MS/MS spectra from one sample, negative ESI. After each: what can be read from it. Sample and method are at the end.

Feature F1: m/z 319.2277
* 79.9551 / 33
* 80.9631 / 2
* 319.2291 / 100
C17H35O3S-; most likely C17H36O3S as [M-H]-. No structure assigned.

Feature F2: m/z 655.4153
* 59.0133 / 6 C2H3O2-
* 205.1601 / 9 C14H21O-
* 277.1786 / 21
* 291.2054 / 7
* 305.2205 / 11
* 347.2155 / 43
* 395.2510 / 8
* 437.2584 / 100 C24H37O7-
* 449.2596 / 10 C25H37O7-
[M-H]- of C39H60O8; best candidate, uncertain: CC(C)(C)c1cc(CCC(=O)OCC(CO)(CO)COC(=O)CCc2cc(C(C)(C)C)c(O)c(C(C)(C)C)c2)cc(C(C)(C)C)c1O. (p = 0.63).
Candidates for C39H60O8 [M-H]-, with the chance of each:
  0.63 CC(C)(C)c1cc(CCC(=O)OCC(CO)(CO)COC(=O)CCc2cc(C(C)(C)C)c(O)c(C(C)(C)C)c2)cc(C(C)(C)C)c1O
  0.37 not listed

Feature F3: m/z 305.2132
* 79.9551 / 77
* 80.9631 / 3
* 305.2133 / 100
Ion formula C16H33O3S-; adduct and structure open.

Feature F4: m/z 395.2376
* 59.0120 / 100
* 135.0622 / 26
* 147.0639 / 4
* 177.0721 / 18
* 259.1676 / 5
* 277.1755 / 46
Ion formula C22H35O6-; adduct and structure open. Some main peaks are unassigned, so the spectrum may be mixed.

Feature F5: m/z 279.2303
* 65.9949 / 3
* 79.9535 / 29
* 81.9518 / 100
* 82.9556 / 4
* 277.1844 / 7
Ion formula probably C18H31O2-. May be an in-source fragment. Some main peaks are unassigned, so the spectrum may be mixed.

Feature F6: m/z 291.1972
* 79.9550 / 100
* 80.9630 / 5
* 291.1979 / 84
C15H31O3S-; most likely C15H32O3S as [M-H]-. No structure assigned. Some main peaks are unassigned, so the spectrum may be mixed.

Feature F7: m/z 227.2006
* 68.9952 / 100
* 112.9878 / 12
C14H27O2-; most likely C14H28O2 as [M-H]-. No structure assigned. Some main peaks are unassigned, so the spectrum may be mixed.

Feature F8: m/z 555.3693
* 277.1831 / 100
C28H59O6S2-; most likely C14H30O3S as [2M-H]-. No structure assigned. Another ion of the same compound would help confirm this. (p = 0.76).

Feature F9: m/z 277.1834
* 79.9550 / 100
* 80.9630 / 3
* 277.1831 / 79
C14H29O3S-; most likely C14H30O3S as [M-H]-. No structure assigned. Some main peaks are unassigned, so the spectrum may be mixed.

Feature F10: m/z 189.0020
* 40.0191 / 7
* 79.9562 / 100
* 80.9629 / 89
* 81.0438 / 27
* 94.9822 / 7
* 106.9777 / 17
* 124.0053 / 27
Ion formula probably C10H5O2S-. Another ion of the same compound would help confirm this. Some main peaks are unassigned, so the spectrum may be mixed.

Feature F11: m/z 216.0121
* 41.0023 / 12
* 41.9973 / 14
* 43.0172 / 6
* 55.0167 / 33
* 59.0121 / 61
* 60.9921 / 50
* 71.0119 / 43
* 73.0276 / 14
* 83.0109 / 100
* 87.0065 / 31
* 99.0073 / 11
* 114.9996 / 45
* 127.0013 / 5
C7H6NO7-; most likely C7H7NO7 as [M-H]-. No structure assigned. Some main peaks are unassigned, so the spectrum may be mixed.

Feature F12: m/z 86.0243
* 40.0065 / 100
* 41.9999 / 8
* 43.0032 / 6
Ion formula probably C3H4NO2-. Some main peaks are unassigned, so the spectrum may be mixed.

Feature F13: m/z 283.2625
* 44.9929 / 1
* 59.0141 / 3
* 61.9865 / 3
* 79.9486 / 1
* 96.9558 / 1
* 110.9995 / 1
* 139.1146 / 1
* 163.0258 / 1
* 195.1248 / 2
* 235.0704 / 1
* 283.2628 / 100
Ion formula probably C18H35O2-.

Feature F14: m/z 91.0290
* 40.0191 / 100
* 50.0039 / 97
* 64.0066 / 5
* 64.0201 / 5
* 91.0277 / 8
Ion formula C5H3N2-; adduct and structure open.

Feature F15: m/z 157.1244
* 59.0155 / 100 C2H3O2- loss of C7H14
* 61.0230 / 6
* 128.0552 / 6
C9H17O2-; most likely C9H18O2 as [M-H]-. No structure assigned. (p = 0.77).
Candidates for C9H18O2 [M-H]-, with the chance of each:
  0.33 Heptyl acetate, CCCCCCCOC(C)=O
  0.67 not listed

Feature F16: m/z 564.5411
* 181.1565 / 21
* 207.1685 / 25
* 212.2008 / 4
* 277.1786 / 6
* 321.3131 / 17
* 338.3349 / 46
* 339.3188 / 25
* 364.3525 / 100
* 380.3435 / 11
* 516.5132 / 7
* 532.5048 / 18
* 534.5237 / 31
Ion formula probably C36H70NO3-.
